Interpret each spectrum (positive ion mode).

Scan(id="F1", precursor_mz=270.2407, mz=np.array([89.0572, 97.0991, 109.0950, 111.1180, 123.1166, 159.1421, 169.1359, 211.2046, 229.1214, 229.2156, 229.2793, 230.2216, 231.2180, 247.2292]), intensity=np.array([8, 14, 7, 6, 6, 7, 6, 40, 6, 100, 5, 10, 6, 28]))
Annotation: Ion formula C16H32NO2+; adduct and structure open. This scan alone may not settle the call. (p = 0.93). Retention time: 7.0 min.
Fragment ions: 229.2156 C14H29O2+; 211.2046 C14H27O+; 123.1166 C9H15+; 111.1180 C8H15+

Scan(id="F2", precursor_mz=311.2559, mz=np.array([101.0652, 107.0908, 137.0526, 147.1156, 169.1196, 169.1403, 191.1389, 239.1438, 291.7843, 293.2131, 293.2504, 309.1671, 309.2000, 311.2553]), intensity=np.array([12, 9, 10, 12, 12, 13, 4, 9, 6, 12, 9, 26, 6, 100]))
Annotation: Tentative composition C19H35O3+. This scan alone may not settle the call. Retention time: 6.7 min.

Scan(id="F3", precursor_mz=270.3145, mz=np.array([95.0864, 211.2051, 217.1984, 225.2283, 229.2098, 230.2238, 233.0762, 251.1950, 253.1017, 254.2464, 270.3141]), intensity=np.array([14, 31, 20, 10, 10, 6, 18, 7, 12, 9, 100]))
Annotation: Tentative composition C18H40N+. Retention time: 6.8 min.

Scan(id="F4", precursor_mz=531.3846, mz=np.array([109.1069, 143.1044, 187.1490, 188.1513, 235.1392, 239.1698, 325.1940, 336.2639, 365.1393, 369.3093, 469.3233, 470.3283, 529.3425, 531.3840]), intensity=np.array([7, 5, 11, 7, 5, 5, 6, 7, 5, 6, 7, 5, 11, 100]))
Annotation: Tentative composition C27H56NaO8+. This ion alone may not settle the call. Retention time: 6.8 min.

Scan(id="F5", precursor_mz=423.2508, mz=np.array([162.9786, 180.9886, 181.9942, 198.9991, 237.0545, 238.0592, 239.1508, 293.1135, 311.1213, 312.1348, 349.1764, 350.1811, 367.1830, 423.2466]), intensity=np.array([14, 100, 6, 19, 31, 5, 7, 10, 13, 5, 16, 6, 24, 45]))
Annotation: Likely dibutyl 2-dibutoxyphosphorylbutanedioate, CCCCOC(=O)CC(C(=O)OCCCC)P(=O)(OCCCC)OCCCC (C20H39O7P, [M+H]+). (p = 0.74). Retention time: 6.8 min.
Fragment ions: 423.2466 precursor; 349.1764 C16H30O6P+; 293.1135 C12H22O6P+; 198.9991 C4H8O7P+; 180.9886 C4H6O6P+; 162.9786 C4H4O5P+
Structure candidates for C20H39O7P [M+H]+, most likely first: dibutyl 2-dibutoxyphosphorylbutanedioate, CCCCOC(=O)CC(C(=O)OCCCC)P(=O)(OCCCC)OCCCC: 0.74; other: 0.26

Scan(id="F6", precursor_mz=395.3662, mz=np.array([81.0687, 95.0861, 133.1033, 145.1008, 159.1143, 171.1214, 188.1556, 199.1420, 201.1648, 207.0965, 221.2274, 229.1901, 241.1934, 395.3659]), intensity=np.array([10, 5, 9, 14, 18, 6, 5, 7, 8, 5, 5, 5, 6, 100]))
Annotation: Tentative composition C29H47+. This scan alone may not settle the call. Retention time: 7.0 min.

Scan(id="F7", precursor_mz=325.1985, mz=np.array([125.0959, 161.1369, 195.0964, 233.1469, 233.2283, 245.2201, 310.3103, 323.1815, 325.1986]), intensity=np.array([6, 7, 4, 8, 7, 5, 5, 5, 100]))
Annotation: Ion formula C16H30NaO5+; adduct and structure open. This ion alone may not settle the call. Retention time: 6.8 min.

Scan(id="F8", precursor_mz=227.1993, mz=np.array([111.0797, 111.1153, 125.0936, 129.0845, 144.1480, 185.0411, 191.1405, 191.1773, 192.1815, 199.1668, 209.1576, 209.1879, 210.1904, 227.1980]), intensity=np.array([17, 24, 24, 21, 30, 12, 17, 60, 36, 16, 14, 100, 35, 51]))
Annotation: Mass differences fit H2O to 209.1879, C2H4 to 199.1668, 2 H2O to 191.1773. Small ions: 111.1153 C8H15+. No confident formula. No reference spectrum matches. Retention time: 6.5 min.

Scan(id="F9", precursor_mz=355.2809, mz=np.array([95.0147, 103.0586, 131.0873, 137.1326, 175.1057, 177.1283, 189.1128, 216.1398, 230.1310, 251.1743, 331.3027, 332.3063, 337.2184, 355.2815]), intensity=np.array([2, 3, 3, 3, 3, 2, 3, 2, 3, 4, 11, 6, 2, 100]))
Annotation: Tentative composition C21H39O4+. This scan alone may not settle the call. Retention time: 6.7 min.

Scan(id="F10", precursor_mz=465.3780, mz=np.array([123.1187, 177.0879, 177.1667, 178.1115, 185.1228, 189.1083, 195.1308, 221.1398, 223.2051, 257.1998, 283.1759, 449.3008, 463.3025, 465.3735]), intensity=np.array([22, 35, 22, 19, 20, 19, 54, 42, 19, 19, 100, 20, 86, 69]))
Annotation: Tentative composition C25H53O7+. This scan alone may not settle the call. Much of the strong signal is not assigned to this ion. Retention time: 6.7 min.

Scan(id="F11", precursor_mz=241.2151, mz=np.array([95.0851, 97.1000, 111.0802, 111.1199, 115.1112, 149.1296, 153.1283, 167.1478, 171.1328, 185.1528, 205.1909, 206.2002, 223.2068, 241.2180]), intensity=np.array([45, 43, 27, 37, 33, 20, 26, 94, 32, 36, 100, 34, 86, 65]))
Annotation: Likely formula C15H28O2 ([M+H]+, ion C15H29O2+). Retention time: 6.9 min.

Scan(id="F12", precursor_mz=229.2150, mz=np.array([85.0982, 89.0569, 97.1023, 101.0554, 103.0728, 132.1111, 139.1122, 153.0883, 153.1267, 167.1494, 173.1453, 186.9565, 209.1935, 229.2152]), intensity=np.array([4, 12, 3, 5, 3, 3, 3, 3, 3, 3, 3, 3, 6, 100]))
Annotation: Ion formula C14H29O2+; adduct and structure open. This scan alone may not settle the call. Retention time: 7.0 min.

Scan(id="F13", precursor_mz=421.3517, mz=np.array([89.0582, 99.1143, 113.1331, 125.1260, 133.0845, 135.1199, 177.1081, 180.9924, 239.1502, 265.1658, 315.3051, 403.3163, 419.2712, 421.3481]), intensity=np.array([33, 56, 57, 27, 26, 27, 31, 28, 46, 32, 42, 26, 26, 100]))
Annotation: Tentative composition C23H49O6+. Much of the strong signal is not assigned to this ion. Retention time: 6.7 min.

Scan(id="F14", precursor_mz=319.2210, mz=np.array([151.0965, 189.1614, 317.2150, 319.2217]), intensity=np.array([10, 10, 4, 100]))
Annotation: Tentative composition C18H32NaO3+. This scan alone may not settle the call. Retention time: 6.5 min.

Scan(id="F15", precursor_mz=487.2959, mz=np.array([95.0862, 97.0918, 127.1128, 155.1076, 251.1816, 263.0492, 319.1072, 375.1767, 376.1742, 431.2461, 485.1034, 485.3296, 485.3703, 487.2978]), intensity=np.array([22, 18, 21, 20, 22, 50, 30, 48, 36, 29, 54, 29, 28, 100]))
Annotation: Tentative composition C29H44O4P+. This scan alone may not settle the call. Retention time: 7.1 min.

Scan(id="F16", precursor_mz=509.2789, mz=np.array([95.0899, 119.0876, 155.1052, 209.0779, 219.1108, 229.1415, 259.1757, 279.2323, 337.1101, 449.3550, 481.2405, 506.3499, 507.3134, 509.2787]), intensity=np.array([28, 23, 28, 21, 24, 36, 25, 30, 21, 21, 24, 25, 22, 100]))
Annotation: Tentative composition C29H43NaO4P+. This ion alone may not settle the call. Much of the strong signal is not assigned to this ion. Retention time: 7.1 min.

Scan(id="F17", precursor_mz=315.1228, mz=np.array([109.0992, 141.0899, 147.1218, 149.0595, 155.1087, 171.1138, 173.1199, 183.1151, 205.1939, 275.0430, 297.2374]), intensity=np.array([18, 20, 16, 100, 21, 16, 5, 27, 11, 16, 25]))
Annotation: Likely formula C18H18O5 ([M+H]+, ion C18H19O5+). (p = 0.71). Retention time: 6.5 min.
Fragment ions: 183.1151 C14H15+; 149.0595 C9H9O2+; 141.0899 C8H13O2+
Structure candidates for C18H18O5 [M+H]+, most likely first: Diethylene glycol dibenzoate, O=C(OCCOCCOC(=O)c1ccccc1)c1ccccc1: 0.12; other: 0.88

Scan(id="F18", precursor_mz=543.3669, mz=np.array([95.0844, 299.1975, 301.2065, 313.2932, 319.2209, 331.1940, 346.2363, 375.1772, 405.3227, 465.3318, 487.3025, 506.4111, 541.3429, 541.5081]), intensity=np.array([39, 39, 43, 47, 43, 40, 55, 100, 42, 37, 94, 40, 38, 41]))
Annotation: Tentative composition C33H51O6+. This scan alone may not settle the call. Retention time: 7.0 min.

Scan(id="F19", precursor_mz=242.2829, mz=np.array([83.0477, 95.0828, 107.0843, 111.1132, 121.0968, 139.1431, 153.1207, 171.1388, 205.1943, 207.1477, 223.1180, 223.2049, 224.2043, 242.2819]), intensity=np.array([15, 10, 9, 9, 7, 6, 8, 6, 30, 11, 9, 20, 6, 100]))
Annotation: Tentative composition C16H36N+. This scan alone may not settle the call. Retention time: 6.9 min.

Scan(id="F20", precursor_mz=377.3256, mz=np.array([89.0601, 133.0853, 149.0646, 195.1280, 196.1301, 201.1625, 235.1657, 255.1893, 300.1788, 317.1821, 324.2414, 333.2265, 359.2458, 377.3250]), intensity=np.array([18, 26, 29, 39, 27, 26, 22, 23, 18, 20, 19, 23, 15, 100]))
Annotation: Ion formula C21H45O5+; adduct and structure open. This scan alone may not settle the call. Much of the strong signal is not assigned to this ion. Retention time: 6.7 min.

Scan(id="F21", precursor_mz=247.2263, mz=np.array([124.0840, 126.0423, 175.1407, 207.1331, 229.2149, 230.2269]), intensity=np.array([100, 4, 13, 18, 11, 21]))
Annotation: Tentative composition C14H31O3+. This scan alone may not settle the call. Much of the strong signal is not assigned to this ion. Retention time: 7.0 min.

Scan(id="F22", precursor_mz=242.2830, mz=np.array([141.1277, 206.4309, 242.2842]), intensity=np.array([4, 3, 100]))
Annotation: Tentative composition C16H36N+. This scan alone may not settle the call. Retention time: 6.6 min.

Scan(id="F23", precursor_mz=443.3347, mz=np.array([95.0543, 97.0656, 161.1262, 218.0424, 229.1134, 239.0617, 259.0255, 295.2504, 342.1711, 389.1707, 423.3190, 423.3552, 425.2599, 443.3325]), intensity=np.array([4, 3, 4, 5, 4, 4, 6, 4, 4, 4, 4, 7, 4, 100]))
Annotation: Tentative composition C23H48NaO6+. This ion alone may not settle the call. Retention time: 6.8 min.

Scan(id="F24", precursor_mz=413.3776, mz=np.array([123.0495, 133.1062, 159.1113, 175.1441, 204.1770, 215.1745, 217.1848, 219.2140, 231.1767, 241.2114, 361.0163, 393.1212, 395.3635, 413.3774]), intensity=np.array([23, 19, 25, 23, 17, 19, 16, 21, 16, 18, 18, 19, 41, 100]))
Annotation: Tentative composition C29H49O+. Much of the strong signal is not assigned to this ion. Retention time: 6.9 min.

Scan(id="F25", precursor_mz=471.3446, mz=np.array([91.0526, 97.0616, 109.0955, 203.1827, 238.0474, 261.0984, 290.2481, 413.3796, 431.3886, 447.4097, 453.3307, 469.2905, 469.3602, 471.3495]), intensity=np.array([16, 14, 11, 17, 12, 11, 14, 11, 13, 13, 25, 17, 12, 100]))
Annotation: Tentative composition C30H47O4+. Much of the strong signal is not assigned to this ion. Retention time: 6.9 min.

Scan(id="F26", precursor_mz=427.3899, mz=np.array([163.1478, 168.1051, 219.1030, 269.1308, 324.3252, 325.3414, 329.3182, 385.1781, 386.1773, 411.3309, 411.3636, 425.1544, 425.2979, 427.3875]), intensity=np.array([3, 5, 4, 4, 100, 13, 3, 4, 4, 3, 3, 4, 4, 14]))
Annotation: Tentatively carboxymethyl-dimethyl-[3-(octadecanoylamino)propyl]azanium, CCCCCCCCCCCCCCCCCC(=O)NCCC[N+](C)(C)CC(=O)[O-] or a related isomer (C25H50N2O3, [M+H]+). This scan alone may not settle the call. (p = 0.55). Retention time: 6.4 min.
Fragment ions: 427.3875 precursor; 324.3252 C21H42NO+
Structure candidates for C25H50N2O3 [M+H]+, most likely first: carboxymethyl-dimethyl-[3-(octadecanoylamino)propyl]azanium, CCCCCCCCCCCCCCCCCC(=O)NCCC[N+](C)(C)CC(=O)[O-]: 0.55; CC(C)CCCCCCCCCCCCCCC(=O)NCCC[N+](C)(C)CC(=O)[O-]: 0.04; other: 0.41

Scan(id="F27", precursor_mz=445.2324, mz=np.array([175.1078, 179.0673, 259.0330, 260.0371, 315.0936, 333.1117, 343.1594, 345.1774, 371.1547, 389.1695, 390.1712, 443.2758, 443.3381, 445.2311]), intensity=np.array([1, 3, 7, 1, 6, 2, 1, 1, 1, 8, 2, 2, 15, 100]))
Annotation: Tentative composition C20H39NaO7P+. Retention time: 6.8 min.

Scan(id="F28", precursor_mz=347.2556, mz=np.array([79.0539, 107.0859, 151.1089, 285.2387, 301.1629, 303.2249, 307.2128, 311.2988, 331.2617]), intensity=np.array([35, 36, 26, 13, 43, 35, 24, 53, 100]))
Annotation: Small ions: 107.0859 C8H11+, 79.0539 C6H7+. No confident formula. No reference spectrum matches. Retention time: 6.9 min.

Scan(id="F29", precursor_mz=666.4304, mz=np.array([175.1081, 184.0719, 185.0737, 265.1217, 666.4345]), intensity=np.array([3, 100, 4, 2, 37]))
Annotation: Likely the lipid PC 25:1;O2 (C33H64NO10P, [M+H]+). (p = 0.81). Retention time: 6.4 min.
Fragment ions: 666.4345 precursor; 184.0719 C5H15NO4P+

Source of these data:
Acquired on: maXis
Sample: run type: blank
Project: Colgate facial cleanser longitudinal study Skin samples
Tags: Facial cleanser, skin, temporal
MassIVE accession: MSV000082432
